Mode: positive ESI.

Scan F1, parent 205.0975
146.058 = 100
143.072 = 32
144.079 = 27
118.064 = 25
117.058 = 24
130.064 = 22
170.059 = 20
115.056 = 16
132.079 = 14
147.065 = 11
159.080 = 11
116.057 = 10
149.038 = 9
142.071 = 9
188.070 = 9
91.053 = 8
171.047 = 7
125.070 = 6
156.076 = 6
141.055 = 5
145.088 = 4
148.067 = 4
Tentatively Tryptophan, NC(Cc1c[nH]c2ccccc12)C(=O)O (C11H12N2O2, [M+H]+). Confidence 0.69. RT 1.7 min.
Chance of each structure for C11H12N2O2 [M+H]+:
- Tryptophan, NC(Cc1c[nH]c2ccccc12)C(=O)O 0.69
- none of these 0.31
Peak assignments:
- m/z 188.070 C11H10NO2+ (loss of NH3)
- m/z 170.059 C11H8NO+ (loss of H2O + NH3)
- m/z 144.079 C10H10N+ (loss of CH3NO2)
- m/z 132.079 C9H10N+ (loss of C2H3NO2)
- m/z 130.064 C9H8N+ (loss of C2H5NO2)
- m/z 125.070 C6H9N2O+ (loss of C5H4O)
- m/z 118.064 C8H8N+ (loss of C3H5NO2)
- m/z 115.056 C9H7+ (loss of C2H6N2O2)
- m/z 91.053 C7H7+

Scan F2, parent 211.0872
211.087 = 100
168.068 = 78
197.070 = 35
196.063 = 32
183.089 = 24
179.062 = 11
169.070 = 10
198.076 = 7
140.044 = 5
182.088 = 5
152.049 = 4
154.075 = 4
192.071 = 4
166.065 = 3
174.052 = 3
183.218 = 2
[M+H]+ of C13H10N2O, probably Pyocyanin, C[n+]1c2ccccc2nc2c([O-])cccc21. Confidence 0.87. RT 1.9 min.
Chance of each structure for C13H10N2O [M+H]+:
- Pyocyanin, C[n+]1c2ccccc2nc2c([O-])cccc21 0.87
- none of these 0.13
Peak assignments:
- m/z 211.087 C13H11N2O+ precursor
- m/z 197.070 C12H9N2O+ (loss of CH2)
- m/z 179.062 C12H7N2+ (loss of CH4O)
- m/z 166.065 C12H8N+ (loss of CH3NO)
- m/z 152.049 C11H6N+ (loss of C2H5NO)

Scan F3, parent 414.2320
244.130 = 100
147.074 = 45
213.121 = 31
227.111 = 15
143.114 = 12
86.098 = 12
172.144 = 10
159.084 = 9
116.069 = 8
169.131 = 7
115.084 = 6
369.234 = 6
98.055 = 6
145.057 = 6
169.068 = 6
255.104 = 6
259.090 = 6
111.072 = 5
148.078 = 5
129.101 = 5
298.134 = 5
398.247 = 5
Ion formula probably C18H32N5O6+. This scan alone may not settle the call. Confidence 0.53. RT 1.9 min.
Peak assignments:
- m/z 259.090 C10H15N2O6+
- m/z 244.130 C10H18N3O4+
- m/z 172.144 C8H18N3O+
- m/z 116.069 C5H10NO2+
- m/z 86.098 C5H12N+

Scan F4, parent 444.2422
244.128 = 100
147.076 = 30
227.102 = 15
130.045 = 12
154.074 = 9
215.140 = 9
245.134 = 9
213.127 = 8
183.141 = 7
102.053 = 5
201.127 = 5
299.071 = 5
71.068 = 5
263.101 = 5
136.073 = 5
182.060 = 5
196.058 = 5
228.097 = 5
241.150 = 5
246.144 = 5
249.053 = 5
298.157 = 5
C19H34N5O7+; most likely C19H33N5O7 as [M+H]+. No structure assigned. This scan alone may not settle the call. Confidence 0.85. RT 2.0 min.
Chance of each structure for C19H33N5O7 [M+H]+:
- CC(C)C(NC(=O)C(N)C(C)O)C(=O)N1CCCC1C(=O)NC(CCC(N)=O)C(=O)O (in silico) 0.06
- CCC(C)C(NC(=O)C(N)CO)C(=O)N1CCCC1C(=O)NC(CCC(N)=O)C(=O)O (in silico) 0.04
- none of these 0.90
Peak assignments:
- m/z 298.157 C17H20N3O2+
- m/z 263.101 C8H15N4O6+
- m/z 246.144 C10H20N3O4+
- m/z 244.128 C10H18N3O4+
- m/z 241.150 C7H21N4O5+
- m/z 228.097 C9H14N3O4+
- m/z 227.102 C10H15N2O4+
- m/z 215.140 C10H19N2O3+
- m/z 213.127 C15H17O+
- m/z 201.127 C14H17O+
- m/z 182.060 C12H8NO+
- m/z 147.076 C5H11N2O3+

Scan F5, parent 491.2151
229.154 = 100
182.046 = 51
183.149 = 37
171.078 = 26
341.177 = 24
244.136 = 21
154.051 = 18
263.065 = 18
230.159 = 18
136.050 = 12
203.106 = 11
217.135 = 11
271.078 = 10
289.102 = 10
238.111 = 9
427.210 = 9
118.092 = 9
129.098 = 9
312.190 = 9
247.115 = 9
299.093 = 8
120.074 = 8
C20H35N4O8S+; most likely C20H34N4O8S as [M+H]+. No structure assigned. This scan alone may not settle the call. Confidence 0.87. RT 2.0 min.
Peak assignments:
- m/z 312.190 C15H26N3O4+
- m/z 289.102 C11H17N2O7+
- m/z 271.078 C11H15N2O4S+
- m/z 244.136 C12H22NO2S+
- m/z 238.111 C9H20NO4S+
- m/z 229.154 C11H21N2O3+
- m/z 203.106 C13H15O2+
- m/z 183.149 C10H19N2O+
- m/z 136.050 C6H6N3O+

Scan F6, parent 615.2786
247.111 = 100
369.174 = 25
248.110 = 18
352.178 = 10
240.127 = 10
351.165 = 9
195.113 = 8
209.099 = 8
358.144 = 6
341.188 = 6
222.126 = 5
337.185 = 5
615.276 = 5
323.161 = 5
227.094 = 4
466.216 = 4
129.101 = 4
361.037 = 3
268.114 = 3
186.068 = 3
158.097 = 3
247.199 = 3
C26H43N6O9S+; most likely C26H42N6O9S as [M+H]+. No structure assigned. This scan alone may not settle the call. Confidence 0.87. RT 2.0 min.
Chance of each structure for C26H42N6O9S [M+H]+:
- CSCCC(NC(=O)C1CCCN1C(=O)C(CCC(=O)O)NC(=O)C(CCCCN)NC(=O)C1CCC(=O)N1)C(=O)O (in silico) 0.17
- none of these 0.83
Peak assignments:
- m/z 615.276 C26H43N6O9S+ precursor
- m/z 195.113 C10H15N2O2+

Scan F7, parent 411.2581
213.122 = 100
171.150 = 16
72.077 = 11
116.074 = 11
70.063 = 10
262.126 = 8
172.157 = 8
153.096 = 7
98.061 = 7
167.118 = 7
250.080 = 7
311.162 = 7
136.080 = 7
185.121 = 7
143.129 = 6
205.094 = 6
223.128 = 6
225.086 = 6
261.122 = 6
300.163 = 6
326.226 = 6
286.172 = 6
Ion formula probably C20H35N4O5+. Confidence 0.52. RT 2.1 min.
Chance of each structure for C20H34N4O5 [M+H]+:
- CC(C)C(N)C(=O)NC(C(=O)N1CCCC1C(=O)N1CCCC1C(=O)O)C(C)C 0.30
- none of these 0.70
Peak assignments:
- m/z 311.162 C15H23N2O5+
- m/z 300.163 C18H22NO3+
- m/z 261.122 C9H17N4O5+
- m/z 225.086 C10H13N2O4+
- m/z 223.128 C8H19N2O5+
- m/z 213.122 C10H17N2O3+
- m/z 205.094 C6H13N4O4+
- m/z 171.150 C9H19N2O+
- m/z 167.118 C9H15N2O+
- m/z 143.129 C6H15N4+
- m/z 98.061 C5H8NO+
- m/z 70.063 C4H8N+

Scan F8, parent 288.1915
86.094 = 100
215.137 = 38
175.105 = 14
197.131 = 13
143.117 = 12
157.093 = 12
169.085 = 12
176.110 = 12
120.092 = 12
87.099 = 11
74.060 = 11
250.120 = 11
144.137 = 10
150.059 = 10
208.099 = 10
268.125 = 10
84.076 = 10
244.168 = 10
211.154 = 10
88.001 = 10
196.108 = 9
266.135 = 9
Ion formula probably C13H26N3O4+. This scan alone may not settle the call. Much of the strong signal is not assigned to this ion. RT 2.1 min.

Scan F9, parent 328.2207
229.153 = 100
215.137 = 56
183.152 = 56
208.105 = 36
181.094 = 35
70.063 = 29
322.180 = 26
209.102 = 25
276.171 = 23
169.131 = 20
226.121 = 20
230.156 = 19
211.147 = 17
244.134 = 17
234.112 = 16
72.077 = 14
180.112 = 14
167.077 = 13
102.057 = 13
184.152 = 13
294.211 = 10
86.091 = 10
C16H30N3O4+; most likely C16H29N3O4 as [M+H]+. No structure assigned. Much of the strong signal is not assigned to this ion. RT 2.2 min.

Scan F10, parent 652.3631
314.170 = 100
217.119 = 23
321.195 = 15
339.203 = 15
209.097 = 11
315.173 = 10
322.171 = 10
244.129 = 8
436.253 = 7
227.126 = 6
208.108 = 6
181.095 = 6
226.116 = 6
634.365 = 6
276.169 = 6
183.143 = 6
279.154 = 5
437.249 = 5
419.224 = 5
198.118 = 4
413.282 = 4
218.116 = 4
C30H50N7O9+; most likely C30H49N7O9 as [M+H]+. No structure assigned. Confidence 0.77. RT 2.2 min.
Chance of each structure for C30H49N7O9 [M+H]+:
- CC(C)CC(NC(=O)C1CCCN1C(=O)C(N)CCC(N)=O)C(=O)N1CCCC1C(=O)N1CCCC1C(=O)NC(C(=O)O)C(C)O (in silico) 0.08
- CCC(C)C(NC(=O)C1CCCN1C(=O)C(N)CCC(N)=O)C(=O)N1CCCC1C(=O)N1CCCC1C(=O)NC(C(=O)O)C(C)O (in silico) 0.03
- none of these 0.89
Peak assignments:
- m/z 322.171 C11H24N5O6+
- m/z 208.108 C10H14N3O2+

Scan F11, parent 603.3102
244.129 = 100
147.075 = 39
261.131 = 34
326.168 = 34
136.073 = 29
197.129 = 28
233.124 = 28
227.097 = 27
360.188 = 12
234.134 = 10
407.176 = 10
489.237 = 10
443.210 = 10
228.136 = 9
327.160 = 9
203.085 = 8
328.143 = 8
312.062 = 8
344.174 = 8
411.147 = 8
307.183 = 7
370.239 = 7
Ion formula probably C29H43N6O8+. Confidence 0.58. RT 2.2 min.
Chance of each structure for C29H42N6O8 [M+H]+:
- CC(C)C(N)C(=O)N1CCCC1C(=O)NC(Cc1ccc(O)cc1)C(=O)N1CCCC1C(=O)NC(CCC(N)=O)C(=O)O 0.38
- none of these 0.62
Peak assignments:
- m/z 489.237 C24H33N4O7+
- m/z 407.176 C20H27N2O7+
- m/z 244.129 C10H18N3O4+
- m/z 233.124 C8H17N4O4+
- m/z 227.097 C5H15N4O6+
- m/z 203.085 C16H11+
- m/z 197.129 C10H17N2O2+

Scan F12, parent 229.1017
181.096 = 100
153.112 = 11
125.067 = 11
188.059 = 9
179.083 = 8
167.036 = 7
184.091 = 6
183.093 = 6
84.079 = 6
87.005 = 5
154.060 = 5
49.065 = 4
C10H17N2O2S+; most likely C10H16N2O2S as [M+H]+. No structure assigned. This scan alone may not settle the call. Confidence 0.82. RT 2.2 min.
Peak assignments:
- m/z 183.093 C9H15N2S+ (loss of CH2O2)
- m/z 181.096 C9H13N2O2+ (loss of CH4S)

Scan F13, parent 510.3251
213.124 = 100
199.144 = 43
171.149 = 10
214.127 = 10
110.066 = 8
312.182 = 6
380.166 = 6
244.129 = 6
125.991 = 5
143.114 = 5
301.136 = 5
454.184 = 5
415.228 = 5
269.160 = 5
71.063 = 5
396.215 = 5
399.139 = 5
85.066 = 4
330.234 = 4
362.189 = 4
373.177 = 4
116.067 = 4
Ion formula probably C25H44N5O6+. This scan alone may not settle the call. Confidence 0.67. RT 2.3 min.
Chance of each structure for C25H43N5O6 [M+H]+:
- CC(C)C(N)C(=O)NC(C(=O)NC(C(=O)N1CCCC1C(=O)N1CCCC1C(=O)O)C(C)C)C(C)C 0.48
- none of these 0.52
Peak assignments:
- m/z 396.215 C19H30N3O6+
- m/z 312.182 C16H26NO5+
- m/z 301.136 C13H21N2O6+
- m/z 269.160 C12H21N4O3+
- m/z 244.129 C10H18N3O4+
- m/z 213.124 C10H17N2O3+
- m/z 199.144 C10H19N2O2+
- m/z 171.149 C9H19N2O+
- m/z 85.066 C5H9O+

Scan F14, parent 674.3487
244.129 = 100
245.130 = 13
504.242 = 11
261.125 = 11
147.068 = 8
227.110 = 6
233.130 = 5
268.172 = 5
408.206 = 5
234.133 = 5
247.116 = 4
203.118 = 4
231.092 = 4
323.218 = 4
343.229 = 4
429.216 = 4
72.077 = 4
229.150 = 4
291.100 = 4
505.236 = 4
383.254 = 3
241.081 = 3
C32H48N7O9+; most likely C32H47N7O9 as [M+H]+. No structure assigned. This scan alone may not settle the call. Confidence 0.89. RT 2.3 min.
Chance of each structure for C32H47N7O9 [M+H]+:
- CC(N)C(=O)NC(C(=O)N1CCCC1C(=O)NC(Cc1ccc(O)cc1)C(=O)N1CCCC1C(=O)NC(CCC(N)=O)C(=O)O)C(C)C 0.42
- none of these 0.58

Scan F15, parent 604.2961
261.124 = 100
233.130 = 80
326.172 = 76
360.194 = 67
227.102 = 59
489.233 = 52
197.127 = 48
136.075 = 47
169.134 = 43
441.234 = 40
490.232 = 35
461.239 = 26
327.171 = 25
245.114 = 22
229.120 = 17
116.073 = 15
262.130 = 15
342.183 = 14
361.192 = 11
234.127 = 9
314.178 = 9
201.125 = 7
[M+H]+ of C29H41N5O9; probably beta-casochemotide-1, CC(C)C(NC(=O)C1CCCN1C(=O)C(N)Cc1ccc(O)cc1)C(=O)NC(CCC(=O)O)C(=O)N1CCCC1C(=O)O or a near isomer. Confidence 0.74. RT 2.3 min.
Chance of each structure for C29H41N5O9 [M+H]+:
- beta-casochemotide-1, CC(C)C(NC(=O)C1CCCN1C(=O)C(N)Cc1ccc(O)cc1)C(=O)NC(CCC(=O)O)C(=O)N1CCCC1C(=O)O 0.74
- none of these 0.26
Peak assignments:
- m/z 489.233 C24H33N4O7+
- m/z 342.183 C19H24N3O3+
- m/z 261.124 C14H17N2O3+
- m/z 234.127 C17H16N+
- m/z 227.102 C10H15N2O4+
- m/z 169.134 C9H17N2O+
- m/z 136.075 C8H10NO+

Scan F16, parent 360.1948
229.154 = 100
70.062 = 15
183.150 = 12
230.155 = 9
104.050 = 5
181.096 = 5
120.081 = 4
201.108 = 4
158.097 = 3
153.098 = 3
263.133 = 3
C16H30N3O4S+; most likely C16H29N3O4S as [M+H]+. No structure assigned. Confidence 0.88. RT 2.4 min.
Chance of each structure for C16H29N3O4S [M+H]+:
- Met-Pro-Ile, CCC(C)C(NC(=O)C1CCCN1C(=O)C(N)CCSC)C(=O)O 0.26
- Met-Pro-Leu, CSCCC(N)C(=O)N1CCCC1C(=O)NC(CC(C)C)C(=O)O 0.21
- none of these 0.53
Peak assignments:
- m/z 229.154 C11H21N2O3+
- m/z 183.150 C10H19N2O+
- m/z 181.096 C9H13N2O2+
- m/z 120.081 C8H10N+
- m/z 104.050 C7H6N+

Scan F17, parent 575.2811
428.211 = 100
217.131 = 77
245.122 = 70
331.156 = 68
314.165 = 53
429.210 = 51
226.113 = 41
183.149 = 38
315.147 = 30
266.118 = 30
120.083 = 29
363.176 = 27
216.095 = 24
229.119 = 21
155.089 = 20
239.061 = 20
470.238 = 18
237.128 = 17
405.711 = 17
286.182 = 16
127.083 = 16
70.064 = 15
Ion formula probably C27H39N6O8+. This scan alone may not settle the call. Confidence 0.72. RT 2.4 min.
Chance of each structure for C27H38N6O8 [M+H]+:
- NC(=O)CCC(NC(=O)C1CCCN1C(=O)C1CCCN1C(=O)C(N)Cc1ccccc1)C(=O)NC(CO)C(=O)O 0.24
- none of these 0.76
Peak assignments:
- m/z 470.238 C24H32N5O5+
- m/z 286.182 C18H24NO2+
- m/z 266.118 C17H16NO2+
- m/z 226.113 C5H16N5O5+
- m/z 183.149 C10H19N2O+
- m/z 70.064 C4H8N+

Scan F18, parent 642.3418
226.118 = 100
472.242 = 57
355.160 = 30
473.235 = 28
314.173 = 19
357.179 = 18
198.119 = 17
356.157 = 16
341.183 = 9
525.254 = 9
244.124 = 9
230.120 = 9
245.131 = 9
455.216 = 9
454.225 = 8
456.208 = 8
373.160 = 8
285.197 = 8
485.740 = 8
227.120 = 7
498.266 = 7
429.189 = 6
Ion formula probably C28H48N7O10+. This scan alone may not settle the call. Confidence 0.64. RT 2.4 min.
Peak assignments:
- m/z 525.254 C24H37N4O9+
- m/z 285.197 C18H25N2O+
- m/z 244.124 C5H18N5O6+
- m/z 226.118 C10H16N3O3+

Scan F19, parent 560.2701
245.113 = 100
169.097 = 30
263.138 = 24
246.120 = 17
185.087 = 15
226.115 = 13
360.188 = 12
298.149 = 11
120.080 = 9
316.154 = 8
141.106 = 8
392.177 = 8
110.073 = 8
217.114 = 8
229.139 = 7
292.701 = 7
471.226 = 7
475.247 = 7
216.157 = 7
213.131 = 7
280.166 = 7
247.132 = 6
[M+H]+ of C27H37N5O8; a weak lead is CC(N)C(=O)N1CCCC1C(=O)NC(Cc1ccccc1)C(=O)N1CCCC1C(=O)NC(CCC(=O)O)C(=O)O or something close to it. This scan alone may not settle the call. Confidence 0.68. RT 2.4 min.
Chance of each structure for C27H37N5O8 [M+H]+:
- CC(N)C(=O)N1CCCC1C(=O)NC(Cc1ccccc1)C(=O)N1CCCC1C(=O)NC(CCC(=O)O)C(=O)O 0.68
- none of these 0.32
Peak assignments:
- m/z 475.247 C25H35N2O7+ (loss of C2H3N3O)
- m/z 471.226 C24H31N4O6+ (loss of C3H7NO2)
- m/z 316.154 C18H22NO4+
- m/z 280.166 C14H22N3O3+
- m/z 263.138 C14H19N2O3+
- m/z 247.132 C15H19O3+
- m/z 246.120 C8H16N5O4+
- m/z 245.113 C10H17N2O5+
- m/z 226.115 C5H16N5O5+
- m/z 169.097 C8H13N2O2+
- m/z 120.080 C8H10N+

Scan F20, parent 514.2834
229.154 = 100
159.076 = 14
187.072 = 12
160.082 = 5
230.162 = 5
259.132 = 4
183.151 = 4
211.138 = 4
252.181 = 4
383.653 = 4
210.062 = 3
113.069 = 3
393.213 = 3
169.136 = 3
C23H40N5O8+; most likely C23H39N5O8 as [M+H]+. No structure assigned. Confidence 0.90. RT 2.5 min.
Peak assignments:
- m/z 229.154 C11H21N2O3+
- m/z 187.072 C7H11N2O4+
- m/z 159.076 C6H11N2O3+

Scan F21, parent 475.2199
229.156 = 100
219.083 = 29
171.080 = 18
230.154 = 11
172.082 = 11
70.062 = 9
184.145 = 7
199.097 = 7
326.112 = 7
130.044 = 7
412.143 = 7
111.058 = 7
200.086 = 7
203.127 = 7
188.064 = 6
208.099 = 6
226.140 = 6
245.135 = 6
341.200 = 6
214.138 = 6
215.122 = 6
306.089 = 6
C20H35N4O7S+; most likely C20H34N4O7S as [M+H]+. No structure assigned. This scan alone may not settle the call. Confidence 0.88. RT 2.5 min.
Peak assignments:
- m/z 230.154 C15H20NO+
- m/z 215.122 C10H19N2OS+
- m/z 214.138 C10H20N3S+
- m/z 184.145 C9H18N3O+
- m/z 171.080 C12H11O+
- m/z 130.044 C4H8N3S+

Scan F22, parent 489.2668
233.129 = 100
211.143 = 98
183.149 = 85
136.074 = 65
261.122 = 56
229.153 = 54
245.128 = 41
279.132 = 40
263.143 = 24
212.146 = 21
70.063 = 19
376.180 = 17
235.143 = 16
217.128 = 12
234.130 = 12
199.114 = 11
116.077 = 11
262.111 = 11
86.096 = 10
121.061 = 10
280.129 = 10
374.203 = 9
[M+H]+ of C25H36N4O6; a weak lead is CC(C)CC(N)C(=O)N1CCCC1C(=O)NC(Cc1ccc(O)cc1)C(=O)N1CCCC1C(=O)O or something close to it. Confidence 0.52. RT 2.5 min.
Chance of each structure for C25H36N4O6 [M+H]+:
- CC(C)CC(N)C(=O)N1CCCC1C(=O)NC(Cc1ccc(O)cc1)C(=O)N1CCCC1C(=O)O 0.38
- CCC(C)C(N)C(=O)N1CCCC1C(=O)NC(Cc1ccc(O)cc1)C(=O)N1CCCC1C(=O)O (in silico) 0.06
- none of these 0.56
Peak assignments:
- m/z 280.129 C13H18N3O4+
- m/z 263.143 C19H19O+
- m/z 261.122 C14H17N2O3+
- m/z 245.128 C14H17N2O2+
- m/z 233.129 C13H17N2O2+
- m/z 229.153 C11H21N2O3+
- m/z 217.128 C8H17N4O3+
- m/z 211.143 C11H19N2O2+
- m/z 199.114 C14H15O+
- m/z 183.149 C10H19N2O+
- m/z 121.061 C3H9N2O3+
- m/z 86.096 C5H12N+

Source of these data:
Organism or sample type: Pseudomonas aeruginosa
Instrument: microTOF LC
Study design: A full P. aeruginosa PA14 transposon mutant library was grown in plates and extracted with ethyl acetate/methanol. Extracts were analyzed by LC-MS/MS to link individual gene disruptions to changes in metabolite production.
Strain: PA14
Genotype: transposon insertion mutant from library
Extract: ethyl acetate/methanol
Study: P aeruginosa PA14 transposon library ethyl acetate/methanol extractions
